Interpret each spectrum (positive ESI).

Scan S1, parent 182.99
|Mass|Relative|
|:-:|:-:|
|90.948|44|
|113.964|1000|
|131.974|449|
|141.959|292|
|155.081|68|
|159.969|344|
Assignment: Reads as inorganic or metal-containing ion. RT = 1.3 min

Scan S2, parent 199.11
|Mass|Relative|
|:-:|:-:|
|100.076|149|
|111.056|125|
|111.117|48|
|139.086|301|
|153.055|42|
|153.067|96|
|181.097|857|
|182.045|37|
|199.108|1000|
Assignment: Low-mass fragments fit 111.117 C8H15+, 111.056 C5H7N2O+, 100.076 C5H10NO+. RT = 1.3 min

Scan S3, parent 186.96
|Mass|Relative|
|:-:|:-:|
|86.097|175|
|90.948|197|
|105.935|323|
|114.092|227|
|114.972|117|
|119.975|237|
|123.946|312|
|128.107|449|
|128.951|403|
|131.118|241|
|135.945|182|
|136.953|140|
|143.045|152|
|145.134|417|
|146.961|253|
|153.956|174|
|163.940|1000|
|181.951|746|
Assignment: Reads as inorganic or metal-containing ion. RT = 1.3 min

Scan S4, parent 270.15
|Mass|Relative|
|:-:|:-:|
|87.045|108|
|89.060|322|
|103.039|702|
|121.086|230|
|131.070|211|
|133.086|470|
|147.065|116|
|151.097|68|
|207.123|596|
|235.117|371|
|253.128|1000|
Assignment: Low-mass fragments fit 133.086 C6H13O3+, 121.086 C5H13O3+, 89.060 C4H9O2+, 87.045 C4H7O2+. RT = 1.3 min

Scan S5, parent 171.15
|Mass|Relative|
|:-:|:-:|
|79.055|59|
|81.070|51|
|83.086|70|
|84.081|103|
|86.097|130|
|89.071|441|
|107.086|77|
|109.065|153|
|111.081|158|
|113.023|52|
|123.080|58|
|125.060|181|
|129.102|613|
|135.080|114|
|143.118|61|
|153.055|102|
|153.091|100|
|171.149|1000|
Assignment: Low-mass fragments fit 143.118 C7H15N2O+, 129.102 C6H13N2O+, 111.081 C7H11O+, 89.071 C3H9N2O+, 86.097 C5H12N+, 84.081 C5H10N+, 83.086 C6H11+, 81.070 C6H9+. RT = 1.3 min

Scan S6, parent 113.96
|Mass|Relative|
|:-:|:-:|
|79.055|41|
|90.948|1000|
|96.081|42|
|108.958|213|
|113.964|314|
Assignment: Reads as inorganic or metal-containing ion. This scan alone may not settle the call. RT = 1.3 min

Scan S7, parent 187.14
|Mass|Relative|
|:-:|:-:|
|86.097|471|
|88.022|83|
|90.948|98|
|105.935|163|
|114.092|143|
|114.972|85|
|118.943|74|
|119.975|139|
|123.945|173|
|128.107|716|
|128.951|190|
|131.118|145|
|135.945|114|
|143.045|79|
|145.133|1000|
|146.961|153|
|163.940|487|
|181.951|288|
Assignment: No annotation. RT = 1.3 min

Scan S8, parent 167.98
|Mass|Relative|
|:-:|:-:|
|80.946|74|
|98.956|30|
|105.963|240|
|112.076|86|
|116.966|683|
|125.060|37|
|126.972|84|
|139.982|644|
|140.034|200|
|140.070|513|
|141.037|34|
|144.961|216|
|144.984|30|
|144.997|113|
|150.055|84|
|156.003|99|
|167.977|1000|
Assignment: Reads as inorganic or metal-containing ion. RT = 1.3 min

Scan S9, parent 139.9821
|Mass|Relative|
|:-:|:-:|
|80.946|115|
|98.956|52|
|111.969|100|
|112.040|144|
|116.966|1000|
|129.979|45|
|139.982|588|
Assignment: Reads as inorganic or metal-containing ion. RT = 1.3 min

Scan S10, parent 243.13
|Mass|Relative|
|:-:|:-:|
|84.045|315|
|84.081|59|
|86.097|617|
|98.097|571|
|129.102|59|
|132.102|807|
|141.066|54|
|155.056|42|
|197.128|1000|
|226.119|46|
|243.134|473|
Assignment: Low-mass fragments fit 132.102 C6H14NO2+, 98.097 C6H12N+. RT = 1.4 min

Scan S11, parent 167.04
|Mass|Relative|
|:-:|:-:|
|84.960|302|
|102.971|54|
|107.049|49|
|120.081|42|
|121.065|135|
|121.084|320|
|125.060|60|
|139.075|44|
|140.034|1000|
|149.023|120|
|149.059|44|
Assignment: Low-mass fragments fit 121.065 C8H9O+. RT = 1.4 min

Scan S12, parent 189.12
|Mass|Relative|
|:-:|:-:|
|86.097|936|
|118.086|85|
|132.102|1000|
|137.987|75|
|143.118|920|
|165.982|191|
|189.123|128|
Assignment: Not annotated. RT = 1.4 min

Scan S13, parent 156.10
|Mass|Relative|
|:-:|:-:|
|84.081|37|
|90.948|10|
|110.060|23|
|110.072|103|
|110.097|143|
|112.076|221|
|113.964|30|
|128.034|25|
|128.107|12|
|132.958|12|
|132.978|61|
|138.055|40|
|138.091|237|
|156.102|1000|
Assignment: Low-mass fragments fit 112.076 C6H10NO+, 110.060 C6H8NO+, 84.081 C5H10N+. RT = 1.4 min

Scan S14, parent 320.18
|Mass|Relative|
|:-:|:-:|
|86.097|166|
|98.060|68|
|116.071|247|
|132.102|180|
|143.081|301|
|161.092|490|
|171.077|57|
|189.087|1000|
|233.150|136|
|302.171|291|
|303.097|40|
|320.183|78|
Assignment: Low-mass fragments fit 161.092 C6H13N2O3+, 143.081 C6H11N2O2+, 132.102 C6H14NO2+, 116.071 C5H10NO2+, 98.060 C5H8NO+, 86.097 C5H12N+. RT = 1.4 min

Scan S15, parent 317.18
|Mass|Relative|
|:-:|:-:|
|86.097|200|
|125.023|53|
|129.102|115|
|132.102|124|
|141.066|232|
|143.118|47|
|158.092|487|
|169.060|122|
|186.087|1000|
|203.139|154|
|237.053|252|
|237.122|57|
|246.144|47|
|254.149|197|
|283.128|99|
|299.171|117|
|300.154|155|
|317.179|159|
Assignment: Low-mass fragments fit 169.060 C7H9N2O3+, 158.092 C6H12N3O2+, 141.066 C6H9N2O2+, 132.102 C6H14NO2+, 129.102 C6H13N2O+, 86.097 C5H12N+. RT = 1.4 min

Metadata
Organism: Homo sapiens
Acquired on: Q Exactive
Sample: material: feces; method: Q Exactive
Title: AMG SeedGrant
Tags: fecal, American gut, uk gut
